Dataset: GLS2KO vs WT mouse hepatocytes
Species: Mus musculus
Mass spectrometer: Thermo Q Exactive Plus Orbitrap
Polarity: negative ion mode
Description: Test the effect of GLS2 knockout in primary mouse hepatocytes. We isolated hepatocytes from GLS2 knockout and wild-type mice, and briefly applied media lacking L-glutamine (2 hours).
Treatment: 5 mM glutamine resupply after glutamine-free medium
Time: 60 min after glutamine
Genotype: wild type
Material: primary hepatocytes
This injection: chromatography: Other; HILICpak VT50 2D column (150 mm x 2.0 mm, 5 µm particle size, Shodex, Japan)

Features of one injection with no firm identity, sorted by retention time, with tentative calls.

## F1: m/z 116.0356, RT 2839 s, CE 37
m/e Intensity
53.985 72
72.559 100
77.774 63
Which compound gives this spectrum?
Best ion formula, uncertain: C4H6NO3-. This scan alone may not settle the call. Much of the strong signal is not assigned to this ion.

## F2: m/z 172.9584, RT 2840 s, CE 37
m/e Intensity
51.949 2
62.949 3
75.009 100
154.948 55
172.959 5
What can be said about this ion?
Best ion formula, uncertain: C2H5O5S2-. The spectrum may be mixed.
Fragment ions: 172.959 C2H5O5S2- (precursor); 154.948 C2H3O4S2- loss of H2O; 75.009 C2H3O3- loss of H2O2S2

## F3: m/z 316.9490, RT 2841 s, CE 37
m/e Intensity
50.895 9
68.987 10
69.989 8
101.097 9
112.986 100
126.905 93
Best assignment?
Likely inorganic or metal-containing ion. The spectrum may be mixed.

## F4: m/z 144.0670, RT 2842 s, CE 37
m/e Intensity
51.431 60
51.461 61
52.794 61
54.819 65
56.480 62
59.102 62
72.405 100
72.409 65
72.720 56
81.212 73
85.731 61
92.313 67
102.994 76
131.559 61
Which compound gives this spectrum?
Composition C6H10NO3-; not identified further. This scan alone may not settle the call. Much of the strong signal is not assigned to this ion.

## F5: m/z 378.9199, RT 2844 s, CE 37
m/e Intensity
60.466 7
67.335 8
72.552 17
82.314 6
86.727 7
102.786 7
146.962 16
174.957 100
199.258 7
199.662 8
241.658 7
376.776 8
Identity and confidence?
Likely inorganic or metal-containing ion. This scan alone may not settle the call.

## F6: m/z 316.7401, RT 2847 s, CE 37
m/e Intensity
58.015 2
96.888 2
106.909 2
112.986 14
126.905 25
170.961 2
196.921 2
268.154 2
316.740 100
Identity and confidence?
Likely inorganic or metal-containing ion.

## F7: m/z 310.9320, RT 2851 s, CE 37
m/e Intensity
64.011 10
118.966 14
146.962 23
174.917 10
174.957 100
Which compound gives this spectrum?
Likely inorganic or metal-containing ion.

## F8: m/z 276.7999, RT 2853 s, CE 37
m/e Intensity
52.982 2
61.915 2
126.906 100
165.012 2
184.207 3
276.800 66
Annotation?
Likely inorganic or metal-containing ion.

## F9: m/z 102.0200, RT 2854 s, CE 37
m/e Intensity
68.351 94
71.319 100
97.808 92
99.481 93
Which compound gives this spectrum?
Best ion formula, uncertain: C3H4NO3-. This scan alone may not settle the call. Much of the strong signal is not assigned to this ion. The spectrum may be mixed.

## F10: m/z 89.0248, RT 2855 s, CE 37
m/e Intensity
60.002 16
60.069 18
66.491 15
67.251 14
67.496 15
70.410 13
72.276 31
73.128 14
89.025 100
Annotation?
Best ion formula, uncertain: C3H5O3-. This scan alone may not settle the call. Much of the strong signal is not assigned to this ion.

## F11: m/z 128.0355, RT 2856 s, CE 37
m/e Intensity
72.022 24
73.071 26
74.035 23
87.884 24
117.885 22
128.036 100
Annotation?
Composition C5H6NO3-; not identified further.

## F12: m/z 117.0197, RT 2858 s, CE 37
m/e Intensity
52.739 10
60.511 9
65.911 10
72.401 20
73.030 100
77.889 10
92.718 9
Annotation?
Likely formula C4H6O4 ([M-H]-, ion C4H5O4-).
Ranked candidates for C4H6O4 [M-H]-: Succinic acid, O=C(O)CCC(=O)O (41%); 2-(2-hydroxyoxiran-2-yl)acetic acid, O=C(O)CC1(O)CO1 (6%); Methylmalonic acid, CC(C(=O)O)C(=O)O (5%); not listed (48%)
Fragment ions: 73.030 C3H5O2- loss of CO2

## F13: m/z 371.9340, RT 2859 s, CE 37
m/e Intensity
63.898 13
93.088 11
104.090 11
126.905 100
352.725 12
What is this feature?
Likely inorganic or metal-containing ion.

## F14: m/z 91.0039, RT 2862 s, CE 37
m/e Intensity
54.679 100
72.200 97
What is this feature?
Best ion formula, uncertain: C2H3O4-. This ion alone may not settle the call. Much of the strong signal is not assigned to this ion.

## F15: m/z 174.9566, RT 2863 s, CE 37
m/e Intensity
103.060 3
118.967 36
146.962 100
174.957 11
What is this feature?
Likely inorganic or metal-containing ion.
